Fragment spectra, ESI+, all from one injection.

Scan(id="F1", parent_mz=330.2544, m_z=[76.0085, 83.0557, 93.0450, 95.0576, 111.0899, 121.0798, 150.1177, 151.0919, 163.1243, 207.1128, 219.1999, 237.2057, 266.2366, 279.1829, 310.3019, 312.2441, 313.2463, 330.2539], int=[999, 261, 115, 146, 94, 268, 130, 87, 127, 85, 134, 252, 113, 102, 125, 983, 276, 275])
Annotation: Precursor loses CH2O2 + H2O to 266.2366. Small ions: 93.0450 C5H5N2+. RT 5.9 min.

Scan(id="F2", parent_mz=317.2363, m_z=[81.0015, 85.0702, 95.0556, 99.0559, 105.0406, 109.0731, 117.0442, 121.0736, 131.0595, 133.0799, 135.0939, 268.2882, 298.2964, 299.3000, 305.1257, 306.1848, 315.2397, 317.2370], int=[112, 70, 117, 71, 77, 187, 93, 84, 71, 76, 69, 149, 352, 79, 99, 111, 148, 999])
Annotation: Small ions: 117.0442 C7H5N2+, 99.0559 C4H7N2O+. RT 6.0 min.

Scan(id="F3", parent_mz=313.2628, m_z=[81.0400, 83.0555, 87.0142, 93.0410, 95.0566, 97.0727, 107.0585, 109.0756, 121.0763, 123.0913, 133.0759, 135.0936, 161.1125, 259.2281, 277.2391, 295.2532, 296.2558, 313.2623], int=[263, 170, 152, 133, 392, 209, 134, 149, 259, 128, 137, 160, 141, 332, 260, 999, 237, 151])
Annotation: Precursor loses 2 H2O to 277.2391. Small ions: 133.0759 C8H9N2+, 123.0913 C7H11N2+, 121.0763 C7H9N2+, 109.0756 C6H9N2+. RT 6.0 min.

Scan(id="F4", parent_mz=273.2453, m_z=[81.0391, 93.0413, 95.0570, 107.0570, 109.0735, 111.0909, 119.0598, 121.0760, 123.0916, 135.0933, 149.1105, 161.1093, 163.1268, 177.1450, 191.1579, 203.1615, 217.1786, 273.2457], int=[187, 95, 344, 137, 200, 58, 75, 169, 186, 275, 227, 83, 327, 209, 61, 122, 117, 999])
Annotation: No annotation. RT 6.0 min.

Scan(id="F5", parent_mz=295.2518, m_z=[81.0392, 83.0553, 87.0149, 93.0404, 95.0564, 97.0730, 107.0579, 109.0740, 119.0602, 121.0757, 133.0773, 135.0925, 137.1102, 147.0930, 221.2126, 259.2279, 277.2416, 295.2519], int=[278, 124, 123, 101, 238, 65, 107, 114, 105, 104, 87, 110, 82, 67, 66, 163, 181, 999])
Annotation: No annotation. RT 6.0 min.

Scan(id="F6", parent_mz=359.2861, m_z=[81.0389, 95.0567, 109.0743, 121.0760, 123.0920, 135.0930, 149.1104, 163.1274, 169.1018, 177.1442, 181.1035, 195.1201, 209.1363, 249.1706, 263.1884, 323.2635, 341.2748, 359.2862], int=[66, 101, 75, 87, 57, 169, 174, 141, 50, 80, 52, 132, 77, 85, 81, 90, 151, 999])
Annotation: Precursor loses H2O to 341.2748, 2 H2O to 323.2635. Small ions: 123.0920 C7H11N2+, 121.0760 C7H9N2+. RT 6.0 min.

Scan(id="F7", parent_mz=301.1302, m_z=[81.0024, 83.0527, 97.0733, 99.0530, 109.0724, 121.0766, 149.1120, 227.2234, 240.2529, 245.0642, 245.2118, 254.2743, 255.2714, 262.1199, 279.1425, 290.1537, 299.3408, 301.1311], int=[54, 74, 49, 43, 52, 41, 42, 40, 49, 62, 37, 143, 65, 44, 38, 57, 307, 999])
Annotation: No annotation. RT 6.1 min.

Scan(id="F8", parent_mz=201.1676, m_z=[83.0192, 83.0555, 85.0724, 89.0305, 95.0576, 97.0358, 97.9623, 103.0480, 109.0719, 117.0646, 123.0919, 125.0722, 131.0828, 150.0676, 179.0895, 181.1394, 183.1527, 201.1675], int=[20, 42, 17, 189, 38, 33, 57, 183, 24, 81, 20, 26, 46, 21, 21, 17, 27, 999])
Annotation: Unknown. RT 6.1 min.

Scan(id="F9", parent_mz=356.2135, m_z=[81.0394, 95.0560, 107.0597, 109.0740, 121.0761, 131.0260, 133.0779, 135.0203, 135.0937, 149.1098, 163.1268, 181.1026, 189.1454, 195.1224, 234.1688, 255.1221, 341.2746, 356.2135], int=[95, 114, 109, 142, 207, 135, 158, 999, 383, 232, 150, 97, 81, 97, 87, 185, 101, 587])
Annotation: Small ions: 121.0761 C7H9N2+, 107.0597 C6H7N2+. RT 6.1 min.

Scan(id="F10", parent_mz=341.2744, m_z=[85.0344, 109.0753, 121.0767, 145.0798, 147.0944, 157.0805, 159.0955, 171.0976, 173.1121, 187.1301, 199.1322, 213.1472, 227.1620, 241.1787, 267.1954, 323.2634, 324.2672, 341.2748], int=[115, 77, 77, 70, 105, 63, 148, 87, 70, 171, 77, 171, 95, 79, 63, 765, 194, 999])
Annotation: Precursor loses H2O to 323.2634. Small ions: 109.0753 C6H9N2+. RT 6.1 min.

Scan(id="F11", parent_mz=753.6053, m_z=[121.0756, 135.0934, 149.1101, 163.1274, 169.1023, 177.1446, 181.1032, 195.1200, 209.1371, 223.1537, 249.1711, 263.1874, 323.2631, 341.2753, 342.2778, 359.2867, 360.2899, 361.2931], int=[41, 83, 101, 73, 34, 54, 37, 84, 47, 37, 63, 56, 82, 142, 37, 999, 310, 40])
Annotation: Ion formula probably C48H81O6+. Some main peaks are unassigned, so the spectrum may be mixed. RT 6.1 min.

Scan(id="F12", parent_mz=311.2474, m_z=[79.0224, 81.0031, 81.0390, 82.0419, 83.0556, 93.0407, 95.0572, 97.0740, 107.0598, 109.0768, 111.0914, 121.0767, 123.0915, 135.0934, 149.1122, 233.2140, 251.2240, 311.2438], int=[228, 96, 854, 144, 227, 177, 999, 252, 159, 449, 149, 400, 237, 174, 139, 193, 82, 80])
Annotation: Small ions: 123.0915 C7H11N2+, 111.0914 C6H11N2+, 109.0768 C6H9N2+, 107.0598 C6H7N2+. RT 6.1 min.

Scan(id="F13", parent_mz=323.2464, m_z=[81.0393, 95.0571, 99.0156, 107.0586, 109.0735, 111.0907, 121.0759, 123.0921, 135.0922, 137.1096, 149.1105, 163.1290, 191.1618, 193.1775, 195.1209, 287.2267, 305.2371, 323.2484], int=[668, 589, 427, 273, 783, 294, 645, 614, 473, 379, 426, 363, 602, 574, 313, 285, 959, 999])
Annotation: Small ions: 123.0921 C7H11N2+, 121.0759 C7H9N2+. RT 6.2 min.

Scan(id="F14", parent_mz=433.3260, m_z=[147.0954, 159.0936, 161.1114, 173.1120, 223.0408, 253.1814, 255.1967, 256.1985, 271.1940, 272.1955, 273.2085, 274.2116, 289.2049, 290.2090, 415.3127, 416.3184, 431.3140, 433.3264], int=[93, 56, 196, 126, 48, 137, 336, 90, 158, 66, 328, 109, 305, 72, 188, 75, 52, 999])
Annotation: Precursor loses H2O to 415.3127. RT 6.2 min.

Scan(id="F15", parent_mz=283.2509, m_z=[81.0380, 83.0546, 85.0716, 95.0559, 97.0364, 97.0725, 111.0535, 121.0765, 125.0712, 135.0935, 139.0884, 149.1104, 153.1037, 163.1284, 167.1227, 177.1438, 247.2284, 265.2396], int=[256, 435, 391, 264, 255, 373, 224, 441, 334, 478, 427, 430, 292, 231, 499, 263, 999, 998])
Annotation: Precursor loses H2O to 265.2396, 2 H2O to 247.2284. Small ions: 125.0712 C6H9N2O+. RT 6.2 min.

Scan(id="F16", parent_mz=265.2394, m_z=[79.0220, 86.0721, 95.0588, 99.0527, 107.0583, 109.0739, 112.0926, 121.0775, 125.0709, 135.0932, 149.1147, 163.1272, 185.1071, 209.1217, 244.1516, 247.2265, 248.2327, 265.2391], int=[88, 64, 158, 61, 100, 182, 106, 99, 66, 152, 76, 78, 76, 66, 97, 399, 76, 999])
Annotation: Precursor loses H2O to 247.2265. RT 6.2 min.

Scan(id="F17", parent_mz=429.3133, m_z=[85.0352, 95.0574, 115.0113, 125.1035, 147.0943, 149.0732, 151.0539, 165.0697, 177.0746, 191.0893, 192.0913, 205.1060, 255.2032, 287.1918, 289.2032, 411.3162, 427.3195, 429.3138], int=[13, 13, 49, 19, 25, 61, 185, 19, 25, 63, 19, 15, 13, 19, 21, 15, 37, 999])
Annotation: Ion formula probably C26H41N2O3+. RT 6.2 min.

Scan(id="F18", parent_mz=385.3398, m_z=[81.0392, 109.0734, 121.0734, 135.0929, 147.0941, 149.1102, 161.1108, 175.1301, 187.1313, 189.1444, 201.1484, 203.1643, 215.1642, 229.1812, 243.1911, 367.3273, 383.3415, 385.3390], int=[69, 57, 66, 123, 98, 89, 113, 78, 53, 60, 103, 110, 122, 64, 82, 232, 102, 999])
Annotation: Precursor loses H2O to 367.3273. RT 6.3 min.

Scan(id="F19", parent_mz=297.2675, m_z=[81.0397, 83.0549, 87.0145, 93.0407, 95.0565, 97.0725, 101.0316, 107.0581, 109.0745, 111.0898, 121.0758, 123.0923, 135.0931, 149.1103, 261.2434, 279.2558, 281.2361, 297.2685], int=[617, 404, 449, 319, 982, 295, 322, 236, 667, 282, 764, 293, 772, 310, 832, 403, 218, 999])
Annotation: Precursor loses H2O to 279.2558. RT 6.4 min.

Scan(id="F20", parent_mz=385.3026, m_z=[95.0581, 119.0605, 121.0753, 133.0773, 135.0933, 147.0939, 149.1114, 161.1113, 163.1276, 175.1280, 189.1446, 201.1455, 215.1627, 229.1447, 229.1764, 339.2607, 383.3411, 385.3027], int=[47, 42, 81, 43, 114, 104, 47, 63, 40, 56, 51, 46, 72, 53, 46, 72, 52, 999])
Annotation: Small ions: 121.0753 C7H9N2+, 119.0605 C7H7N2+. RT 6.4 min.

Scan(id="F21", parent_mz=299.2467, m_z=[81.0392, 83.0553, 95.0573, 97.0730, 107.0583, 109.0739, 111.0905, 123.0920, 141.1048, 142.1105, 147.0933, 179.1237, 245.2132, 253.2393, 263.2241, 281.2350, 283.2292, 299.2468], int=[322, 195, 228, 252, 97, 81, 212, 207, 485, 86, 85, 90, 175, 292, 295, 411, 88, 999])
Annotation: Precursor loses H2O to 281.2350, 2 H2O to 263.2241, CH2O2 to 253.2393, 3 H2O to 245.2132. Small ions: 123.0920 C7H11N2+. RT 6.4 min.

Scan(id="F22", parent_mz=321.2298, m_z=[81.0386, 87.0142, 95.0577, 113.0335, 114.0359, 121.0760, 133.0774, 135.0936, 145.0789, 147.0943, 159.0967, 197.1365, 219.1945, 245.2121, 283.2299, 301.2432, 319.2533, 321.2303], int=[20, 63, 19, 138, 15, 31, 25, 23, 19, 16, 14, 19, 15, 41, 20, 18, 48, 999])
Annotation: Small ions: 121.0760 C7H9N2+. RT 6.4 min.

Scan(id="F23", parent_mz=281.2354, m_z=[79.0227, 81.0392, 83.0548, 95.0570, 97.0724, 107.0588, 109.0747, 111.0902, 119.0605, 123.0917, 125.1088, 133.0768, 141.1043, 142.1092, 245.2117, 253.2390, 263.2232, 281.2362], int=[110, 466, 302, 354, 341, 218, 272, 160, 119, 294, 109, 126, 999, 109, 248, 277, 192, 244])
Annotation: Precursor loses H2O to 263.2232, CO to 253.2390, 2 H2O to 245.2117. Small ions: 123.0917 C7H11N2+. RT 6.5 min.

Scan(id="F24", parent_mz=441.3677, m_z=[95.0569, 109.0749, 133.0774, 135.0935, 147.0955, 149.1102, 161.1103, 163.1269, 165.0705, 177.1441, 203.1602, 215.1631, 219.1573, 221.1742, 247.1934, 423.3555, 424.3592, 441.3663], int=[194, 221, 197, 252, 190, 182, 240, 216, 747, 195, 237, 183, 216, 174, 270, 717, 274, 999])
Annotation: Precursor loses H2O to 423.3555. RT 6.5 min.

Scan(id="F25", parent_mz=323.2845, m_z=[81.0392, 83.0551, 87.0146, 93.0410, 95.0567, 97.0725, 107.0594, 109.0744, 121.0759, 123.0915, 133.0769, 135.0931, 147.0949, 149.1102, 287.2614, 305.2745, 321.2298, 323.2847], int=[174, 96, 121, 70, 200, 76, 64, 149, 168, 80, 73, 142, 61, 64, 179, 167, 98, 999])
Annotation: Precursor loses 2 H2O to 287.2614. Small ions: 123.0915 C7H11N2+, 121.0759 C7H9N2+. RT 6.5 min.

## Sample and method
Organism: Homo sapiens
Mass spectrometer: maXis
Study design: Evaluation of a fecal sampling kit by LC-MS, comparing swab storage solutions of 95% versus 100% ethanol. Kit components (swabs, solutions) and solvents were run as blanks alongside human fecal swab samples.
Material: feces on swab
Treatment: storage in 95% ethanol
Dataset: 20200205 FecalKit LCMS Evaluation
Accession: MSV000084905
